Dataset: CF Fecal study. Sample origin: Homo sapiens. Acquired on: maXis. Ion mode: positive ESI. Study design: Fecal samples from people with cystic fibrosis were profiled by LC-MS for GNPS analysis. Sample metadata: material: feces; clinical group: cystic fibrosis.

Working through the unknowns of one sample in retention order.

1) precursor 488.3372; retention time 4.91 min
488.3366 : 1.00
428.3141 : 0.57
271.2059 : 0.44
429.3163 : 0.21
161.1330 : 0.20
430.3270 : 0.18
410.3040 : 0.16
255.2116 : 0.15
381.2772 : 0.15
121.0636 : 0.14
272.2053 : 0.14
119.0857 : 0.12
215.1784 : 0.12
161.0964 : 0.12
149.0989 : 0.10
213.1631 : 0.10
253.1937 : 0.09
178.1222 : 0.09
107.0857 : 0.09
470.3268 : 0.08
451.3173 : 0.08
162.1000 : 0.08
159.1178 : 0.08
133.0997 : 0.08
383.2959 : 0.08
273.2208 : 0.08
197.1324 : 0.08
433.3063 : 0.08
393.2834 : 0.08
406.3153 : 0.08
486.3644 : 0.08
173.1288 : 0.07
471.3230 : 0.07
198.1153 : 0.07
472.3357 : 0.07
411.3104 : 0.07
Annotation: C29H46NO5+; most likely C29H45NO5 as [M+H]+. No structure assigned. Likely class: Steroids and steroid derivatives. (p = 0.90).
Peak formulas, by exact mass: m/z 107.0857 C8H11+ | m/z 119.0857 C9H11+ | m/z 161.0964 C11H13O+ | m/z 161.1330 C12H17+ | m/z 178.1222 C11H16NO+ | m/z 197.1324 C15H17+ | m/z 213.1631 C16H21+ | m/z 215.1784 C16H23+ | m/z 253.1937 C19H25+ | m/z 255.2116 C19H27+ | m/z 271.2059 C19H27O+ | m/z 273.2208 C19H29O+ | m/z 381.2772 C26H37O2+ | m/z 383.2959 C26H39O2+ | m/z 410.3040 C27H40NO2+ | m/z 428.3141 C27H42NO3+ | m/z 470.3268 C29H44NO4+ | m/z 488.3366 C29H46NO5+ precursor

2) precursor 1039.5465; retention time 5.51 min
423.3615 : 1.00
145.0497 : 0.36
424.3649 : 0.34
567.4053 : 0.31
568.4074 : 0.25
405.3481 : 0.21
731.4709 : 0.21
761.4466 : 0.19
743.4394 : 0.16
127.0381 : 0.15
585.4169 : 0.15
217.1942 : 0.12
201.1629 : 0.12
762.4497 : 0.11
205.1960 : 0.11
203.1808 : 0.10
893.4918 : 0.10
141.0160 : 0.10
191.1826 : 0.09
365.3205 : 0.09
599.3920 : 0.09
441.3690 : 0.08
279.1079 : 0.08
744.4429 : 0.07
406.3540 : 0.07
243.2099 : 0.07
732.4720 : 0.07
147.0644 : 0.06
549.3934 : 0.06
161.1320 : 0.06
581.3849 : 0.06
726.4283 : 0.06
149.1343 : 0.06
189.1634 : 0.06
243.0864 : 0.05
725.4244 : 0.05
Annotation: Likely 3-Rha(1-2)Ara(1-2)GluA-22-DDMP Soyasaponenol B (NMR), CC1=C(O)C(=O)CC(OC2CC(C)(C)CC3C4=CCC5C6(C)CCC(OC7OC(C(=O)O)C(O)C(O)C7OC7OCC(O)C(O)C7OC7OC(C)C(O)C(O)C7O)C(C)(CO)C6CCC5(C)C4(C)CCC23C)O1 or a close isomer (C53H82O20, [M+H]+). Likely class: Organooxygen compounds. (p = 0.79).
Candidates for C53H82O20 [M+H]+, with the chance of each: 3-Rha(1-2)Ara(1-2)GluA-22-DDMP Soyasaponenol B (NMR), CC1=C(O)C(=O)CC(OC2CC(C)(C)CC3C4=CCC5C6(C)CCC(OC7OC(C(=O)O)C(O)C(O)C7OC7OCC(O)C(O)C7OC7OC(C)C(O)C(O)C7O)C(C)(CO)C6CCC5(C)C4(C)CCC23C)O1: 79% | something else: 21%
Peak formulas, by exact mass: m/z 127.0381 C6H7O3+ | m/z 145.0497 C6H9O4+ | m/z 147.0644 C6H11O4+ | m/z 161.1320 C12H17+ | m/z 189.1634 C14H21+ | m/z 201.1629 C15H21+ | m/z 205.1960 C15H25+ | m/z 217.1942 C16H25+ | m/z 243.0864 C11H15O6+ | m/z 243.2099 C18H27+ | m/z 279.1079 C11H19O8+ | m/z 365.3205 C27H41+ | m/z 423.3615 C30H47O+ | m/z 581.3849 C36H53O6+ | m/z 585.4169 C36H57O6+ | m/z 599.3920 C36H55O7+ | m/z 725.4244 C42H61O10+ | m/z 731.4709 C42H67O10+ | m/z 761.4466 C42H65O12+ | m/z 893.4918 C47H73O16+

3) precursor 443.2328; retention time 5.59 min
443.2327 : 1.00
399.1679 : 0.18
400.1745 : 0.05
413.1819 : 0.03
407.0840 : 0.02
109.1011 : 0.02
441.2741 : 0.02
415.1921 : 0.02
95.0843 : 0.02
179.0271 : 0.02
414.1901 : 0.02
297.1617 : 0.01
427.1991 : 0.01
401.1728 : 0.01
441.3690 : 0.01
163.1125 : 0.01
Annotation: The ion is C28H31N2O3+. Likely class: Benzopyrans. A better scan would help confirm this. (p = 0.96).
Peak formulas, by exact mass: m/z 109.1011 C8H13+ | m/z 163.1125 C11H15O+ | m/z 399.1679 C25H23N2O3+ | m/z 427.1991 C27H27N2O3+ | m/z 443.2327 C28H31N2O3+ precursor

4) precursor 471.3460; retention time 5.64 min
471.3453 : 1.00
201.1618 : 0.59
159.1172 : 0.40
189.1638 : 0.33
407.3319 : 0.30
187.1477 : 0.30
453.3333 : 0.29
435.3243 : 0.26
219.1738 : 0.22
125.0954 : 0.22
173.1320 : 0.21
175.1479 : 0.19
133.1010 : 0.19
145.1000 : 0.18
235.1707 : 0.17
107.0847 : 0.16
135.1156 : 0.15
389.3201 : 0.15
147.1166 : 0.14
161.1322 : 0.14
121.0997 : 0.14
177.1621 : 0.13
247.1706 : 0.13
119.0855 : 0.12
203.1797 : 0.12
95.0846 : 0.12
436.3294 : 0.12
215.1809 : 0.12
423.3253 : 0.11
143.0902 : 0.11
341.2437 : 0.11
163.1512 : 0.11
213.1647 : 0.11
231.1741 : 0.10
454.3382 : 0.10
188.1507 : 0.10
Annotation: C30H47O4+; most likely C30H46O4 as [M+H]+. No structure assigned. (p = 0.79).
Candidates, with the chance of each: CC1(C)CCC2(C(=O)O)CCC3(C)C(=CCC4C5(C)CCC(=O)C(C)(CO)C5CCC43C)C2C1 as [M+H]+: 8% | C=C(C)C1CCC2(C(=O)O)CCC3(C)C(CCC4C5(C)CCC(=O)C(C)(C)C5C(O)CC43C)C12 as [M+H]+: 7% | Asiatic Acid, CC1CCC2(C(=O)O)CCC3(C)C(=CCC4C5(C)CC(O)C(O)C(C)(CO)C5CCC43C)C2C1C as [M+H-H2O]+: 3% | something else: 82%
Peak formulas, by exact mass: m/z 95.0846 C7H11+ | m/z 107.0847 C8H11+ | m/z 119.0855 C9H11+ | m/z 125.0954 C8H13O+ | m/z 133.1010 C10H13+ | m/z 147.1166 C11H15+ | m/z 159.1172 C12H15+ | m/z 161.1322 C12H17+ | m/z 173.1320 C13H17+ | m/z 175.1479 C13H19+ | m/z 187.1477 C14H19+ | m/z 189.1638 C14H21+ | m/z 203.1797 C15H23+ | m/z 213.1647 C16H21+ | m/z 219.1738 C15H23O+ | m/z 231.1741 C16H23O+ | m/z 247.1706 C16H23O2+ | m/z 389.3201 C29H41+ | m/z 407.3319 C29H43O+ | m/z 423.3253 C29H43O2+ | m/z 435.3243 C30H43O2+ | m/z 471.3453 C30H47O4+ precursor

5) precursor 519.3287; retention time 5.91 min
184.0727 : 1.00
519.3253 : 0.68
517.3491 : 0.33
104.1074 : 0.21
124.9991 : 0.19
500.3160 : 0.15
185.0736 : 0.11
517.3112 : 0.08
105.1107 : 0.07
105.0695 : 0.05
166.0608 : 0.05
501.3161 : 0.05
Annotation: C26H49NO7P+; most likely C26H48NO7P as [M+H]+. No structure assigned. Likely class: Glycerophospholipids. What was isolated is the M+1 isotope of that ion. (p = 0.73)

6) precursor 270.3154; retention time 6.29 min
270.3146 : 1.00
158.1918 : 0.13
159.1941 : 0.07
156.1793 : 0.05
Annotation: The ion is C18H40N+. Possibly formed in the source.

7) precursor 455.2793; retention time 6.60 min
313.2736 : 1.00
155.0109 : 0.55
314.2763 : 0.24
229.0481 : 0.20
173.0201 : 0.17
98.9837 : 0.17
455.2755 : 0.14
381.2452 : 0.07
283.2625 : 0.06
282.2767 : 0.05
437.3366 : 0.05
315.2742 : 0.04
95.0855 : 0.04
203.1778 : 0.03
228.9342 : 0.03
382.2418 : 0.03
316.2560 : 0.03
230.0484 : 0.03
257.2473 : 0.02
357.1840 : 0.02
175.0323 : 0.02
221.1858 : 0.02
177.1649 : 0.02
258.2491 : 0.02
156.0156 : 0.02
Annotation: Tentatively the lipid LPG O-15:1 (C21H43O8P, [M+H]+). (p = 0.63).
Peak formulas, by exact mass: m/z 98.9837 H4O4P+ | m/z 155.0109 C3H8O5P+ | m/z 173.0201 C3H10O6P+ | m/z 283.2625 C18H35O2+ | m/z 313.2736 C19H37O3+ | m/z 455.2755 C21H44O8P+ precursor

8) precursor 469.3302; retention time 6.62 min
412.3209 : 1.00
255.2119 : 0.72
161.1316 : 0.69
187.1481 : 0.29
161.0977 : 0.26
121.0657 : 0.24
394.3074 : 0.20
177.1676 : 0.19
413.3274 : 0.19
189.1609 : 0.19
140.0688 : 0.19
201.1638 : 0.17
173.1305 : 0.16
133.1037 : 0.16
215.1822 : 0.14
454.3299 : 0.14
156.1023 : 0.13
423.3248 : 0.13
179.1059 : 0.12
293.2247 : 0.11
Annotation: Tentative composition C30H45O4+.

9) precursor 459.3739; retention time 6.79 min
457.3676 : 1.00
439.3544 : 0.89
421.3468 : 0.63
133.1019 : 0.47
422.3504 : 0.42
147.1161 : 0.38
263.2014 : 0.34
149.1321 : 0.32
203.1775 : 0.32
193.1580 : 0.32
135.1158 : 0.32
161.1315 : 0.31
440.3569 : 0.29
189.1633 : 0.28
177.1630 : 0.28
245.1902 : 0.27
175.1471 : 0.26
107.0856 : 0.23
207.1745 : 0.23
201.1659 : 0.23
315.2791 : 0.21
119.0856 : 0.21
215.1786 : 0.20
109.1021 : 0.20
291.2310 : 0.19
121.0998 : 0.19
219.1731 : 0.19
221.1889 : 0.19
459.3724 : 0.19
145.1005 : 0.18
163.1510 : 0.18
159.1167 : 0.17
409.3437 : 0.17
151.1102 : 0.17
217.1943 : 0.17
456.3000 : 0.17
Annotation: Fragments with one fitting formula: 159.1167 C12H15+, 149.1321 C11H17+, 147.1161 C11H15+, 145.1005 C11H13+, 133.1019 C10H13+, 119.0856 C9H11+, 107.0856 C8H11+. No formula scored well. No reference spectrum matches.

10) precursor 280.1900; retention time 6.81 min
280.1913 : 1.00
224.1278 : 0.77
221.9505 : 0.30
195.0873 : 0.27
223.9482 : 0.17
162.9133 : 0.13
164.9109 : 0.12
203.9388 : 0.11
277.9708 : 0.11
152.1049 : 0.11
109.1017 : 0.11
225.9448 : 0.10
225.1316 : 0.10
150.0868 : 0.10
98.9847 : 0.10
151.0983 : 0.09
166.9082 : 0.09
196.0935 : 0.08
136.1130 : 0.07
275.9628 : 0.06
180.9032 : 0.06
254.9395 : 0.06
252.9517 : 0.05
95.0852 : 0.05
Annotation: Tentative composition C16H26NO3+.

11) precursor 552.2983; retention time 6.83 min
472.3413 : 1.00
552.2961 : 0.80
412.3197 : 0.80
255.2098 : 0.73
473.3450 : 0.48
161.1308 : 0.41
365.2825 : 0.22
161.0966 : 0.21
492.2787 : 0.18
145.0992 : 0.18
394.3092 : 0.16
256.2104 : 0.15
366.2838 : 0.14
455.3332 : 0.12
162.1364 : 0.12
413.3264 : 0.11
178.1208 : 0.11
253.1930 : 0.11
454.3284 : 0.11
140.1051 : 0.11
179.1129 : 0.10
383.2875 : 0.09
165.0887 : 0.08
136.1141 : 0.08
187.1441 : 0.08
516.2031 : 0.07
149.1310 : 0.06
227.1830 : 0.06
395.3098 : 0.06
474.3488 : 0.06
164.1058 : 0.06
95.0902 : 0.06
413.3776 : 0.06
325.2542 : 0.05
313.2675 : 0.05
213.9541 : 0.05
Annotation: C29H46NO7S+; most likely C29H45NO7S as [M+H]+. No structure assigned. (p = 0.71).
Peak formulas, by exact mass: m/z 161.0966 C11H13O+ | m/z 227.1830 C14H27S+ | m/z 255.2098 C19H27+ | m/z 365.2825 C26H37O+ | m/z 394.3092 C27H40NO+ | m/z 412.3197 C27H42NO2+ | m/z 472.3413 C29H46NO4+ | m/z 492.2787 C27H42NO5S+ | m/z 552.2961 C29H46NO7S+ precursor

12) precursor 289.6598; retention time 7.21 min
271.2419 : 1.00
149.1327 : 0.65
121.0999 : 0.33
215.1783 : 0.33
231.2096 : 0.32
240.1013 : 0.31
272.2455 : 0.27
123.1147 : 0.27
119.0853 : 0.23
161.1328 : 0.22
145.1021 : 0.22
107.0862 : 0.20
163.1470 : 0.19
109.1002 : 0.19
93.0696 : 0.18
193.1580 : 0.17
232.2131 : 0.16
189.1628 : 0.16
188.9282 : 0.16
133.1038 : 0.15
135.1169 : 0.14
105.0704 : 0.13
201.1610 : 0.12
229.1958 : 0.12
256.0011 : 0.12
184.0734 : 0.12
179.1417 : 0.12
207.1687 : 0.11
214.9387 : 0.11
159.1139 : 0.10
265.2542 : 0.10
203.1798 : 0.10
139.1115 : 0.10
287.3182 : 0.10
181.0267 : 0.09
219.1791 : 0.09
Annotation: No formula scored well. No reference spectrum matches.

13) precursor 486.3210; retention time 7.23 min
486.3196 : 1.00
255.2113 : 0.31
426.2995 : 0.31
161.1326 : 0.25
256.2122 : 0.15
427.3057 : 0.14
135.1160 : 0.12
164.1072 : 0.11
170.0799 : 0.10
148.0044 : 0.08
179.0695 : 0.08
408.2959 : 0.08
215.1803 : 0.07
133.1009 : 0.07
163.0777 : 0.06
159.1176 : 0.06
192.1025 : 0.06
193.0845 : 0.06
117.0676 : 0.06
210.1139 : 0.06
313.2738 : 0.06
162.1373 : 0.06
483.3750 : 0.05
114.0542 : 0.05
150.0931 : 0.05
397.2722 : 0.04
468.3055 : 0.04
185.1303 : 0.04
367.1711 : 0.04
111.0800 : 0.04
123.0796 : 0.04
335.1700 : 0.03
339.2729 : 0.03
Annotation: Tentative composition C29H44NO5+. (p = 0.84).
Peak formulas, by exact mass: m/z 111.0800 C7H11O+ | m/z 114.0542 C5H8NO2+ | m/z 123.0796 C8H11O+ | m/z 133.1009 C10H13+ | m/z 135.1160 C10H15+ | m/z 159.1176 C12H15+ | m/z 161.1326 C12H17+ | m/z 164.1072 C10H14NO+ | m/z 179.0695 C10H11O3+ | m/z 192.1025 C11H14NO2+ | m/z 215.1803 C16H23+ | m/z 255.2113 C19H27+ | m/z 313.2738 C19H37O3+ | m/z 397.2722 C26H37O3+ | m/z 426.2995 C27H40NO3+ | m/z 486.3196 C29H44NO5+ precursor

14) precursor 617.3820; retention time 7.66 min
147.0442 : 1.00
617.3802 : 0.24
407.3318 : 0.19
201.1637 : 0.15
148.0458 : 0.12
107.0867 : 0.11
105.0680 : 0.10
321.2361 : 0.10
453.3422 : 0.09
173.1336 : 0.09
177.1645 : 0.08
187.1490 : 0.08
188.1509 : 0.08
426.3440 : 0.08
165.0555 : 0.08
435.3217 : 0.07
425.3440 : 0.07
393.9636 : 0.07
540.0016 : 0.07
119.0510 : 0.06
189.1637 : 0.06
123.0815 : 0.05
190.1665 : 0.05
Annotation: Tentative composition C39H53O6+. (p = 0.76).
Candidates, with the chance of each: C=C1CCC2(C(=O)O)CCC3(C)C(=CCC4C5(C)CC(O)C(OC(=O)C=Cc6ccc(O)cc6)C(C)(C)C5CCC43C)C2C1C as [M+H]+: 10% | 3-O-trans-p-coumaroyltormentic acid, CC1CCC2(C(=O)O)CCC3(C)C(=CCC4C5(C)CC(O)C(OC(=O)C=Cc6ccc(O)cc6)C(C)(C)C5CCC43C)C2C1(C)O as [M+H-H2O]+: 7% | something else: 83%
Peak formulas, by exact mass: m/z 147.0442 C9H7O2+ | m/z 165.0555 C9H9O3+ | m/z 177.1645 C13H21+ | m/z 187.1490 C14H19+ | m/z 189.1637 C14H21+ | m/z 201.1637 C15H21+ | m/z 407.3318 C29H43O+ | m/z 617.3802 C39H53O6+ precursor

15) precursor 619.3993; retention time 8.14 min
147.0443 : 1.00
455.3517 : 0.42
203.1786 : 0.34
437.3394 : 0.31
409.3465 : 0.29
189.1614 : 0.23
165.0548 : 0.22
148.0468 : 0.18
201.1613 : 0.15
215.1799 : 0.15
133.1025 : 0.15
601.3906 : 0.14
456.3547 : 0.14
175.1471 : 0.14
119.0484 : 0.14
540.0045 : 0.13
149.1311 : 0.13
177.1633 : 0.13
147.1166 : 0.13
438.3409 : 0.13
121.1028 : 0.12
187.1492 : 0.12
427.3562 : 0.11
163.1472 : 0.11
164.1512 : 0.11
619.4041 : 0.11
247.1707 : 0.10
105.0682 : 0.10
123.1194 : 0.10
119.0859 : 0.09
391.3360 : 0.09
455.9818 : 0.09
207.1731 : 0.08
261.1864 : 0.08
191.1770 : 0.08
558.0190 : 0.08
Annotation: [M+H]+ of C39H54O6; a weak lead is 3-O-cis-Coumaroylmaslinic acid, CC1(C)CCC2(C(=O)O)CCC3(C)C(=CCC4C5(C)CC(O)C(OC(=O)C=Cc6ccc(O)cc6)C(C)(C)C5CCC43C)C2C1 or something close to it. (p = 0.51).
Candidates for C39H54O6 [M+H]+, with the chance of each: 3-O-cis-Coumaroylmaslinic acid, CC1(C)CCC2(C(=O)O)CCC3(C)C(=CCC4C5(C)CC(O)C(OC(=O)C=Cc6ccc(O)cc6)C(C)(C)C5CCC43C)C2C1: 8% | CC1CCC2(C(=O)O)CCC3(C)C(=CCC4C5(C)CC(O)C(OC(=O)C=Cc6ccc(O)cc6)C(C)(C)C5CCC43C)C2C1C: 8% | something else: 84%
Peak formulas, by exact mass: m/z 119.0484 C8H7O+ | m/z 119.0859 C9H11+ | m/z 147.0443 C9H7O2+ | m/z 147.1166 C11H15+ | m/z 163.1472 C12H19+ | m/z 165.0548 C9H9O3+ | m/z 175.1471 C13H19+ | m/z 177.1633 C13H21+ | m/z 203.1786 C15H23+ | m/z 207.1731 C14H23O+ | m/z 215.1799 C16H23+ | m/z 261.1864 C17H25O2+ | m/z 391.3360 C29H43+ | m/z 409.3465 C29H45O+ | m/z 427.3562 C29H47O2+ | m/z 437.3394 C30H45O2+ | m/z 455.3517 C30H47O3+ | m/z 601.3906 C39H53O5+ | m/z 619.4041 C39H55O6+ precursor

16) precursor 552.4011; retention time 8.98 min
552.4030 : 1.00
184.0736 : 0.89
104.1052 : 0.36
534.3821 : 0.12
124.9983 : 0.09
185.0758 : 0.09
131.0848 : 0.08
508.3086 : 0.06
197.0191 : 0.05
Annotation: Tentatively the lipid LPC 20:0 (C28H58NO7P, [M+H]+). A better scan would help confirm this. (p = 0.61).
Peak formulas, by exact mass: m/z 131.0848 C10H11+ | m/z 184.0736 C5H15NO4P+ | m/z 552.4030 C28H59NO7P+ precursor
